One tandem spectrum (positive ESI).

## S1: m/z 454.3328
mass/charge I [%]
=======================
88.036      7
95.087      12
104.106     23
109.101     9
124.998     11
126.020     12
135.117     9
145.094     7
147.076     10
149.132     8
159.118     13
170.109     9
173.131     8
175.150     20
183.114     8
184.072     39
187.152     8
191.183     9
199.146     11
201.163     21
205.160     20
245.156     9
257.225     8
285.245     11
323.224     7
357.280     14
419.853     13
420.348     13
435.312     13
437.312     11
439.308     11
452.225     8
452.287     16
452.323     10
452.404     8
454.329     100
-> By mass alone: 147.076 C5H11N2O3+, 135.117 C10H15+, 109.101 C8H13+. Retention time: 6.6 min.

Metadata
Source: Mus musculus
Instrument: maXis
Material: cecum
Treatment: Streptococcus with saline
Title: CalTech murine model autism study
Keywords: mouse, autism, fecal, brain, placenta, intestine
